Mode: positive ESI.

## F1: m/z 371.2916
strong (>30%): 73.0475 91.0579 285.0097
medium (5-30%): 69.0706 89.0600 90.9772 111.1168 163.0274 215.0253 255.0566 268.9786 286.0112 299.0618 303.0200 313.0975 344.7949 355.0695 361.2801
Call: Best ion formula, uncertain: C23H40NaO2+. Another ion of the same compound would help confirm this. Much of the strong signal is not assigned to this ion. Eluted at 44.1 min.

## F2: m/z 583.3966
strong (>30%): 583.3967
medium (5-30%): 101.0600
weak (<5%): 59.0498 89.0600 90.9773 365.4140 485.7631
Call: Tentative formulas, best first: C29H60O9P+ (80% of fragment height); C34H56NaO6+ (80% of fragment height); C31H60KO7+ (80% of fragment height). Top candidate: [M+H]+ of C29H59O9P. Under C29H60O9P+: main product ions: 365.4140 C26H53+, 101.0600 C5H9O2+, 89.0600 C4H9O2+, 59.0498 C3H7O+. Eluted at 44.1 min.

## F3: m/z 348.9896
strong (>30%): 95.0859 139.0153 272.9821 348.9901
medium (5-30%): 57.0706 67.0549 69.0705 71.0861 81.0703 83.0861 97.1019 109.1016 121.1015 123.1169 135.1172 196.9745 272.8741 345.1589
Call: Likely Tris(1-chloro-2-propyl)phosphate, CC(CCl)OP(=O)(OC(C)CCl)OC(C)CCl or a close isomer (C9H18Cl3O4P, [M+Na]+). Likely class: Organic phosphoric acids and derivatives. Eluted at 44.1 min.
Ranked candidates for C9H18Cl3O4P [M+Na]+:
  0.29 Tris(1-chloro-2-propyl)phosphate, CC(CCl)OP(=O)(OC(C)CCl)OC(C)CCl
  0.05 Tris(3-chloropropyl) phosphate, O=P(OCCCCl)(OCCCCl)OCCCCl
  0.04 bis(1-chloropropan-2-yl) 2-chloropropyl phosphate, CC(Cl)COP(=O)(OC(C)CCl)OC(C)CCl
  0.03 Tris(2-chloropropyl) phosphate, CC(Cl)COP(=O)(OCC(C)Cl)OCC(C)Cl
  0.59 none of these
Peak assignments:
  57.0706: C4H9+
  67.0549: C5H7+
  69.0705: C5H9+
  71.0861: C5H11+
  81.0703: C6H9+
  83.0861: C6H11+
  95.0859: C7H11+
  97.1019: C7H13+
  109.1016: C8H13+
  121.1015: C9H13+
  123.1169: C9H15+
  348.9901: C9H18Cl3NaO4P+ precursor

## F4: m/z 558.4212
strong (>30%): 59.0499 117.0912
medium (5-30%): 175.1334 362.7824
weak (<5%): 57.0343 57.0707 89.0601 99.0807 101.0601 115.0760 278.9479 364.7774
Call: Tentatively PPG (9), CC(O)COC(C)COC(C)COC(C)COC(C)COC(C)COC(C)COC(C)COC(C)CO (C27H56O10, [M+NH4]+). Likely class: Organooxygen compounds. Eluted at 44.1 min.
Ranked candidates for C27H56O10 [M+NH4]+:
  0.58 PPG (9), CC(O)COC(C)COC(C)COC(C)COC(C)COC(C)COC(C)COC(C)COC(C)CO
  0.42 none of these
Peak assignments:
  59.0499: C3H7O+
  117.0912: C6H13O2+
  175.1334: C9H19O3+

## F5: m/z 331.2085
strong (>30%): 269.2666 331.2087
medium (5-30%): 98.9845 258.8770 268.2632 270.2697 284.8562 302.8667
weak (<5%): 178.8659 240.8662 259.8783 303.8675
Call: Best ion formula, uncertain: C15H32NaO6+. Another ion of the same compound would help confirm this. Much of the strong signal is not assigned to this ion. Eluted at 44.1 min.

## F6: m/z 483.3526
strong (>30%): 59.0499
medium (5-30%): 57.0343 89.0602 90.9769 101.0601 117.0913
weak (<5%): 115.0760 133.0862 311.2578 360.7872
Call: Likely PPG (8), CC(O)COC(C)COC(C)COC(C)COC(C)COC(C)COC(C)COC(C)CO or a close isomer (C24H50O9, [M+H]+). Likely class: Organooxygen compounds. Eluted at 44.1 min.
Ranked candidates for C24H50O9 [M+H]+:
  0.23 PPG (8), CC(O)COC(C)COC(C)COC(C)COC(C)COC(C)COC(C)COC(C)CO
  0.13 CC(O)COC(C)COC(C)COC(C)COCC(C)OCC(C)OCC(C)OCC(C)O
  0.64 none of these
Peak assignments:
  57.0343: C3H5O+
  59.0499: C3H7O+
  89.0602: C4H9O2+
  101.0601: C5H9O2+
  117.0913: C6H13O2+

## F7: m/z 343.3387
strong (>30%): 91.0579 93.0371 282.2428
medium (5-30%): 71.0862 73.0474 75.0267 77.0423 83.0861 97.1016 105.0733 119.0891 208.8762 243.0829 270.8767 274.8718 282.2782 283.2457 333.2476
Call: Fragments with one fitting formula: 97.1016 C7H13+, 83.0861 C6H11+, 71.0862 C5H11+. Eluted at 44.1 min.

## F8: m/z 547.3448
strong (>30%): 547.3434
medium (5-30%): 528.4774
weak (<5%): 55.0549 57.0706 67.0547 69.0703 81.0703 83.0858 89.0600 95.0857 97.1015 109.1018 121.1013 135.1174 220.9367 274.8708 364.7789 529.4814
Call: Fragments with one fitting formula: 135.1174 C10H15+, 121.1013 C9H13+, 109.1018 C8H13+, 97.1015 C7H13+, 95.0857 C7H11+, 89.0600 C4H9O2+, 83.0858 C6H11+, 81.0703 C6H9+, 69.0703 C5H9+, 67.0547 C5H7+, 57.0706 C4H9+, 55.0549 C4H7+. Eluted at 44.1 min.

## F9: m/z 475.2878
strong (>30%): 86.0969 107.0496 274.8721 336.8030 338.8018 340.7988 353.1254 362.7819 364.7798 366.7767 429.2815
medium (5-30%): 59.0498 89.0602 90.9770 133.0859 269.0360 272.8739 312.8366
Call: Fragments with one fitting formula: 133.0859 C6H13O3+, 107.0496 C7H7O+, 89.0602 C4H9O2+, 86.0969 C5H12N+, 59.0498 C3H7O+. Eluted at 44.2 min.

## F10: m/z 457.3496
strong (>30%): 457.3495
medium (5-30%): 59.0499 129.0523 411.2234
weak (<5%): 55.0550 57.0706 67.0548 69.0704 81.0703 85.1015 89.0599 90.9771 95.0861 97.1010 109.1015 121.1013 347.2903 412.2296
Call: Fragments with one fitting formula: 121.1013 C9H13+, 109.1015 C8H13+, 97.1010 C7H13+, 95.0861 C7H11+, 89.0599 C4H9O2+, 85.1015 C6H13+, 81.0703 C6H9+, 69.0704 C5H9+, 67.0548 C5H7+, 59.0499 C3H7O+. Eluted at 44.2 min.

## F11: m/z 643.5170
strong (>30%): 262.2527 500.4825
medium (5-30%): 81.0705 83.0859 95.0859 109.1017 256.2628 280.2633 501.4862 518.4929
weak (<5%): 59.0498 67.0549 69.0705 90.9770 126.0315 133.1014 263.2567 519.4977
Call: [M+H]+ of C36H71N2O5P; a weak lead is CCCCCCCCCC=CCCC=CC(O)C(COP(=O)(O)CCN)NC(=O)CCCCCCCCCCCCCCC or something close to it. Likely class: Sphingolipids. Eluted at 44.2 min.
Ranked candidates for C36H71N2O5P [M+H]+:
  0.38 CCCCCCCCCC=CCCC=CC(O)C(COP(=O)(O)CCN)NC(=O)CCCCCCCCCCCCCCC
  0.62 none of these
Peak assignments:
  59.0498: C3H7O+
  67.0549: C5H7+
  81.0705: C6H9+
  83.0859: C6H11+
  95.0859: C7H11+
  109.1017: C8H13+
  262.2527: C18H32N+
  280.2633: C18H34NO+
  500.4825: C34H62NO+
  518.4929: C34H64NO2+

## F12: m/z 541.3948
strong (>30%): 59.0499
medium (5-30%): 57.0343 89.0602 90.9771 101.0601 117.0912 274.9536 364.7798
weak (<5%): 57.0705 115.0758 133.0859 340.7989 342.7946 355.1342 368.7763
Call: Tentatively PPG (9), CC(O)COC(C)COC(C)COC(C)COC(C)COC(C)COC(C)COC(C)COC(C)CO (C27H56O10, [M+H]+). Likely class: Organooxygen compounds. Eluted at 44.2 min.
Ranked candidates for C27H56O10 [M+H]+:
  0.63 PPG (9), CC(O)COC(C)COC(C)COC(C)COC(C)COC(C)COC(C)COC(C)COC(C)CO
  0.37 none of these
Peak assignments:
  57.0343: C3H5O+
  59.0499: C3H7O+
  89.0602: C4H9O2+
  101.0601: C5H9O2+
  117.0912: C6H13O2+

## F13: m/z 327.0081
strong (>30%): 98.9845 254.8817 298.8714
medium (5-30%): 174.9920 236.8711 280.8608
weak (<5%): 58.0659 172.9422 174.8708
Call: Best ion formula, uncertain: C9H19Cl3O4P+. Likely class: Organic phosphoric acids and derivatives. Eluted at 44.2 min.
Ranked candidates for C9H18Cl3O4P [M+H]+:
  0.22 Tris(1-chloro-2-propyl)phosphate, CC(CCl)OP(=O)(OC(C)CCl)OC(C)CCl
  0.78 none of these

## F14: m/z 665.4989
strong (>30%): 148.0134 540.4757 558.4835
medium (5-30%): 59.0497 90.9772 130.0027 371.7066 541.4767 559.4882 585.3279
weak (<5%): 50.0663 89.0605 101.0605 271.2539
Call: Likely formula C36H71N2O5P ([M+Na]+, ion C36H71N2NaO5P+). Another ion of the same compound would help confirm this. Eluted at 44.2 min.
Peak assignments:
  59.0497: C3H7O+
  101.0605: C5H9O2+
  148.0134: C2H8NNaO3P+
  540.4757: C34H63NNaO2+

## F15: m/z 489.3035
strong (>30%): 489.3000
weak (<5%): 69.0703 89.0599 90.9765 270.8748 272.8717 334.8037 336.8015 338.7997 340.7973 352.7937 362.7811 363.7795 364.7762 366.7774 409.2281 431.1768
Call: Fragments with one fitting formula: 89.0599 C4H9O2+, 69.0703 C5H9+. Eluted at 44.2 min.

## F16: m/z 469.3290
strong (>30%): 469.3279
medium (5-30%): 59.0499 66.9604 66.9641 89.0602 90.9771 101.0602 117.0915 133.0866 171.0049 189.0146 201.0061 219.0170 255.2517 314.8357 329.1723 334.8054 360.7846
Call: Best ion formula, uncertain: C28H46NaO4+. Eluted at 44.2 min.
Peak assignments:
  59.0499: C3H7O+
  101.0602: C5H9O2+
  117.0915: C6H13O2+
  329.1723: C18H26NaO4+
  469.3279: C28H46NaO4+ precursor

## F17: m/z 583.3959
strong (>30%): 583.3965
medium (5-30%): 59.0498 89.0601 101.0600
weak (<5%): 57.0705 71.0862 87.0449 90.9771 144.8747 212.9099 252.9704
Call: Fragments with one fitting formula: 101.0600 C5H9O2+, 89.0601 C4H9O2+, 59.0498 C3H7O+, 57.0705 C4H9+. Tentative formulas, best first: C31H55N2O8+ (69% of fragment height). Eluted at 44.2 min.

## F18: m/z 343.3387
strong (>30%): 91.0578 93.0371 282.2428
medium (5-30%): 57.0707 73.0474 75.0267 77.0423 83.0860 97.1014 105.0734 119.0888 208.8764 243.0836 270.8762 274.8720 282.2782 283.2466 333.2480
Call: Fragments with one fitting formula: 97.1014 C7H13+, 83.0860 C6H11+. Eluted at 44.2 min.

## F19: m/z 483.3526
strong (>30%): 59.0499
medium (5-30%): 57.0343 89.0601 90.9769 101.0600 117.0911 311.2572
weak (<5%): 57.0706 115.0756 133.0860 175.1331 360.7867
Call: Likely PPG (8), CC(O)COC(C)COC(C)COC(C)COC(C)COC(C)COC(C)COC(C)CO or a close isomer (C24H50O9, [M+H]+). Likely class: Organooxygen compounds. Eluted at 44.2 min.
Ranked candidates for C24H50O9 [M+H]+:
  0.23 PPG (8), CC(O)COC(C)COC(C)COC(C)COC(C)COC(C)COC(C)COC(C)CO
  0.13 CC(O)COC(C)COC(C)COC(C)COCC(C)OCC(C)OCC(C)OCC(C)O
  0.64 none of these
Peak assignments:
  57.0343: C3H5O+
  59.0499: C3H7O+
  89.0601: C4H9O2+
  101.0600: C5H9O2+
  117.0911: C6H13O2+
  133.0860: C6H13O3+

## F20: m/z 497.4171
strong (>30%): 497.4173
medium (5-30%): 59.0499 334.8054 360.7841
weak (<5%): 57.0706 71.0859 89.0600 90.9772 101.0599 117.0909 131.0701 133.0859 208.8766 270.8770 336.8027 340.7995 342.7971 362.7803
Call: Best ion formula, uncertain: C28H58NaO5+. Another ion of the same compound would help confirm this. Eluted at 44.2 min.

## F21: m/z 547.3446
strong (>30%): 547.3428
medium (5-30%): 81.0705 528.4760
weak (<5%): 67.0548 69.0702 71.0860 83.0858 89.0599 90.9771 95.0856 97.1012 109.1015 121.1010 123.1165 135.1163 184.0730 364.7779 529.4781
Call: Fragments with one fitting formula: 121.1010 C9H13+, 109.1015 C8H13+, 97.1012 C7H13+, 95.0856 C7H11+, 89.0599 C4H9O2+, 83.0858 C6H11+, 81.0705 C6H9+, 71.0860 C5H11+, 69.0702 C5H9+, 67.0548 C5H7+. Eluted at 44.2 min.

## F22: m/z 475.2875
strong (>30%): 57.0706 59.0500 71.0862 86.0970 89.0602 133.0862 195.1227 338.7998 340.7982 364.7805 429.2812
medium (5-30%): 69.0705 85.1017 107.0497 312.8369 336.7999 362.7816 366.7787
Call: Fragments with one fitting formula: 133.0862 C6H13O3+, 107.0497 C7H7O+, 89.0602 C4H9O2+, 86.0970 C5H12N+, 85.1017 C6H13+, 71.0862 C5H11+, 69.0705 C5H9+, 57.0706 C4H9+. Eluted at 44.3 min.

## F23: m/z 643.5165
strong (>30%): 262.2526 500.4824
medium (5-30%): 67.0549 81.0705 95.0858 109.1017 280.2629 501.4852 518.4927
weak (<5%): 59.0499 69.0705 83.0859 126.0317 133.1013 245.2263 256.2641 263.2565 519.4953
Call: [M+H]+ of C36H71N2O5P; a weak lead is CCCCCCCCCC=CCCC=CC(O)C(COP(=O)(O)CCN)NC(=O)CCCCCCCCCCCCCCC or something close to it. Likely class: Sphingolipids. Eluted at 44.3 min.
Ranked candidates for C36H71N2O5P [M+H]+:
  0.38 CCCCCCCCCC=CCCC=CC(O)C(COP(=O)(O)CCN)NC(=O)CCCCCCCCCCCCCCC
  0.62 none of these
Peak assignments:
  59.0499: C3H7O+
  67.0549: C5H7+
  69.0705: C5H9+
  81.0705: C6H9+
  95.0858: C7H11+
  109.1017: C8H13+
  262.2526: C18H32N+
  500.4824: C34H62NO+
  518.4927: C34H64NO2+

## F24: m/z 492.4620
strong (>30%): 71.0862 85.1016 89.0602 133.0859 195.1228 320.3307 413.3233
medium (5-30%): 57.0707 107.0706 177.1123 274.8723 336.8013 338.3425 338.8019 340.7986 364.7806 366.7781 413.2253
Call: [M+NH4]+ of C28H58O5; a weak lead is 2-[2-[2-(2-icosoxyethoxy)ethoxy]ethoxy]ethanol, CCCCCCCCCCCCCCCCCCCCOCCOCCOCCOCCO or something close to it. Eluted at 44.3 min.
Ranked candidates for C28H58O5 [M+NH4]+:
  0.35 2-[2-[2-(2-icosoxyethoxy)ethoxy]ethoxy]ethanol, CCCCCCCCCCCCCCCCCCCCOCCOCCOCCOCCO
  0.65 none of these
Peak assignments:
  57.0707: C4H9+
  71.0862: C5H11+
  85.1016: C6H13+
  107.0706: C4H11O3+
  195.1228: C8H19O5+

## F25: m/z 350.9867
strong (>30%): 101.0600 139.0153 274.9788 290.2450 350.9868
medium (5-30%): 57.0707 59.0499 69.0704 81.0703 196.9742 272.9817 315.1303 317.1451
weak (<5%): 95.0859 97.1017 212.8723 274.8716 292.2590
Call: Best ion formula, uncertain: C9H18Cl3NaO4P+. What was isolated is the M+2 isotope of that ion. Eluted at 44.3 min.

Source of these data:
Sample origin: Bathymodiolus gladius
Acquired on: Q Exactive
Preparation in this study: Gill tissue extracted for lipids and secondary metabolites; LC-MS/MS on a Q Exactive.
Sample: material: gill tissue
Project: Bathymodiolus comp
Keywords: metabolomics
Accession: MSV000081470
